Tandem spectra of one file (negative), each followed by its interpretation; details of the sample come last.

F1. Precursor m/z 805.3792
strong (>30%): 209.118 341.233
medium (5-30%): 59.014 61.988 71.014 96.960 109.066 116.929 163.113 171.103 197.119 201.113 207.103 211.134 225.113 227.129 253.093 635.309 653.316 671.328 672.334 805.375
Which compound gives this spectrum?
Small ions: 171.103 C9H15O3-, 163.113 C11H15O-, 109.066 C7H9O-, 71.014 C3H3O2-, 59.014 C2H3O2-. No formula scored well. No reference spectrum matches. CE 27.5.

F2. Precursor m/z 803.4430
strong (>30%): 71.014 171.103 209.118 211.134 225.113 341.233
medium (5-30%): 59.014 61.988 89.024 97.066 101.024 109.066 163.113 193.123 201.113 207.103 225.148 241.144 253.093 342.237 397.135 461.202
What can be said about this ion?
Tentative composition C40H67O16-. Estimated probability 0.81. CE 27.5.
Assigned peaks: 461.202: C21H33O11-; 397.135: C15H25O12-; 341.233: C19H33O5-; 253.093: C9H17O8-; 241.144: C13H21O4-; 225.113: C12H17O4-; 211.134: C12H19O3-; 209.118: C12H17O3-; 207.103: C12H15O3-; 201.113: C10H17O4-; 193.123: C12H17O2-; 171.103: C9H15O3-; 163.113: C11H15O-; 109.066: C7H9O-; 101.024: C4H5O3-; 97.066: C6H9O-; 89.024: C3H5O3-; 71.014: C3H3O2-; 59.014: C2H3O2-

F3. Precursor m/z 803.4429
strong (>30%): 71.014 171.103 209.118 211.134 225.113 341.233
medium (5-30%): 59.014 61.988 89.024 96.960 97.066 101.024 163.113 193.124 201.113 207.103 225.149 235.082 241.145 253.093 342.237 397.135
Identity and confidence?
Tentative composition C40H67O16-. Estimated probability 0.81. CE 27.5.
Assigned peaks: 397.135: C15H25O12-; 341.233: C19H33O5-; 253.093: C9H17O8-; 241.145: C13H21O4-; 235.082: C9H15O7-; 225.113: C12H17O4-; 211.134: C12H19O3-; 209.118: C12H17O3-; 207.103: C12H15O3-; 201.113: C10H17O4-; 193.124: C12H17O2-; 171.103: C9H15O3-; 163.113: C11H15O-; 101.024: C4H5O3-; 97.066: C6H9O-; 89.024: C3H5O3-; 71.014: C3H3O2-; 59.014: C2H3O2-

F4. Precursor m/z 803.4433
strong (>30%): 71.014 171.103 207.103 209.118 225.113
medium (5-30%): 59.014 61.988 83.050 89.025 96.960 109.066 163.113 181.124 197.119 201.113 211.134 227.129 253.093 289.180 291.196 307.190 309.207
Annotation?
Tentative composition C40H67O16-. Estimated probability 0.63. CE 27.5.
Assigned peaks: 309.207: C18H29O4-; 291.196: C18H27O3-; 253.093: C9H17O8-; 227.129: C12H19O4-; 225.113: C12H17O4-; 211.134: C12H19O3-; 209.118: C12H17O3-; 207.103: C12H15O3-; 201.113: C10H17O4-; 197.119: C11H17O3-; 181.124: C11H17O2-; 171.103: C9H15O3-; 163.113: C11H15O-; 109.066: C7H9O-; 89.025: C3H5O3-; 83.050: C5H7O-; 71.014: C3H3O2-; 59.014: C2H3O2-

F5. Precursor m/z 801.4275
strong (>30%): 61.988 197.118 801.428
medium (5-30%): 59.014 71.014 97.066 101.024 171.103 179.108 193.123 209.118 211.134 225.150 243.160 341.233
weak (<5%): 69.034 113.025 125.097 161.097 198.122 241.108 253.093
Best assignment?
Small ions: 171.103 C9H15O3-, 125.097 C8H13O-, 101.024 C4H5O3-, 97.066 C6H9O-, 71.014 C3H3O2-, 69.034 C4H5O-, 59.014 C2H3O2-. No formula scored well. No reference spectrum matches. CE 27.5.

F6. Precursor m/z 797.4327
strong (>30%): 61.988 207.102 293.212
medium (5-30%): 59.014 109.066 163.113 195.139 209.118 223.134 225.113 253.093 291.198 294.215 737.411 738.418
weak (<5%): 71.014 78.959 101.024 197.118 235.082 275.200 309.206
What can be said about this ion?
Small ions: 163.113 C11H15O-, 109.066 C7H9O-, 59.014 C2H3O2-. No formula scored well. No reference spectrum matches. CE 27.5.

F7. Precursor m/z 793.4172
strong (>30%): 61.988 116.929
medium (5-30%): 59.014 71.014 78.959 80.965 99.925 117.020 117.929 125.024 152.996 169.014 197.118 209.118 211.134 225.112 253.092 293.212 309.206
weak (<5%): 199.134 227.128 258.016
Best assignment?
Small ions: 125.024 C6H5O3-, 117.020 C4H5O4-, 71.014 C3H3O2-, 59.014 C2H3O2-. No formula scored well. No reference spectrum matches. CE 27.5.

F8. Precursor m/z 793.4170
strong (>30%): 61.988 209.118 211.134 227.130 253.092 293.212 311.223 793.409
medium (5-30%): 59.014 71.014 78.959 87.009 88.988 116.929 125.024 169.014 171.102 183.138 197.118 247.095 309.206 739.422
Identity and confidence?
Small ions: 125.024 C6H5O3-, 87.009 C3H3O3-, 71.014 C3H3O2-, 59.014 C2H3O2-. No formula scored well. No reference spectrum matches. CE 27.5.

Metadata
Organism listed for the study: Toxicodendron succedaneum
MS platform: Q Exactive
Data set: Reference metabolome of Toxicodendron succedaneum, several tissues, redundant spectra removed
